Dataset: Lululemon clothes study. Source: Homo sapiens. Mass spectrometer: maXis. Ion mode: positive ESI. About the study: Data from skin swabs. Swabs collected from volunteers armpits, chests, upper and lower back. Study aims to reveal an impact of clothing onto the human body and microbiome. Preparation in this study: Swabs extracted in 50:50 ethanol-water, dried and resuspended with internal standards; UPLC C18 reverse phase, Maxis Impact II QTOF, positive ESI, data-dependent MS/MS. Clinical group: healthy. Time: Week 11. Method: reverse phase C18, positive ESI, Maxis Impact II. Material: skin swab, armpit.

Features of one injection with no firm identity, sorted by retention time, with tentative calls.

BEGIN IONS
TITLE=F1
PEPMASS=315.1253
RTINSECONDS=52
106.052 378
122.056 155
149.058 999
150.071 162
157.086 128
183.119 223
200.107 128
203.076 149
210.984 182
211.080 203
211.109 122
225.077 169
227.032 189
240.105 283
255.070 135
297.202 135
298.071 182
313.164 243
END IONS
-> Ion formula probably C18H19O5+. A better scan would help confirm this. Some main peaks are unassigned, so the spectrum may be mixed.

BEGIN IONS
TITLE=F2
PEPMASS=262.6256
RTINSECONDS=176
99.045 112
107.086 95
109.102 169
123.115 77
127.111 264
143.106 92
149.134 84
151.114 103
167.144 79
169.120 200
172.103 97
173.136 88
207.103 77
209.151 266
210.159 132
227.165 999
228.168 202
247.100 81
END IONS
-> Unknown.

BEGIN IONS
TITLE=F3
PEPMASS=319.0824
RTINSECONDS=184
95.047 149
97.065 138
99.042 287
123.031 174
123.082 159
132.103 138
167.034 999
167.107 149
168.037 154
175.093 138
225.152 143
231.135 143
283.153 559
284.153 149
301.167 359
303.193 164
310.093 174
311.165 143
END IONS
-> Ion formula probably C16H15O7+. A better scan would help confirm this. Some main peaks are unassigned, so the spectrum may be mixed.

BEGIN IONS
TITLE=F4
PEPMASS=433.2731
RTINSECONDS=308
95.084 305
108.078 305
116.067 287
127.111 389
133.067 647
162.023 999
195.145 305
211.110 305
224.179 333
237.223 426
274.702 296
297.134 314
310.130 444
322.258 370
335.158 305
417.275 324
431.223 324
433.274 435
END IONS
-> Not annotated.

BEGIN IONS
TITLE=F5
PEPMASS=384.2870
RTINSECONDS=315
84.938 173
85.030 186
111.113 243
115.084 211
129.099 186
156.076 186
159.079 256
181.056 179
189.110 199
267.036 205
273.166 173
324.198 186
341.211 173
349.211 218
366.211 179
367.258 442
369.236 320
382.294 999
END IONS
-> The ion is C20H38N3O4+. A better scan would help confirm this. Some main peaks are unassigned, so the spectrum may be mixed.

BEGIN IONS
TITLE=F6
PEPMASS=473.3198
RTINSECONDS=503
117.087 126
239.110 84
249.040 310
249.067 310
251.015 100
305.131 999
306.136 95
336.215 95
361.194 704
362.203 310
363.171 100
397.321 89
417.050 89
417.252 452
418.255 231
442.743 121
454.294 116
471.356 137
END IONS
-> C29H46O3P+; most likely C29H45O3P as [M+H]+. No structure assigned. Class: Benzene and substituted derivatives.
Structure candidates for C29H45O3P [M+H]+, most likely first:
CC(C)(C)c1ccc(OP(C)(=O)Oc2ccc(C(C)(C)C)cc2C(C)(C)C)c(C(C)(C)C)c1, p=0.25
bis(2,4-ditert-butylphenyl) methyl phosphite, COP(Oc1ccc(C(C)(C)C)cc1C(C)(C)C)Oc1ccc(C(C)(C)C)cc1C(C)(C)C, p=0.14
Cc1cc(C(C)(C)C)c(OP(O)Oc2ccc(C(C)(C)C)cc2C(C)(C)C)c(C(C)(C)C)c1, p=0.11
none of these, p=0.50
Peaks:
305.131 C17H22O3P+ (loss of C12H24)
361.194 C21H30O3P+ (loss of C8H16)
417.252 C25H38O3P+ (loss of C4H8)

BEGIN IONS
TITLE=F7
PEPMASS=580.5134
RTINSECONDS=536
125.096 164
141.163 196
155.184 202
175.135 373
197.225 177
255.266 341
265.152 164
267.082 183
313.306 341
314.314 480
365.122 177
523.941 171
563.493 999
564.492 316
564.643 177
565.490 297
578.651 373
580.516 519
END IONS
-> Low-mass fragments fit 141.163 C10H21+.
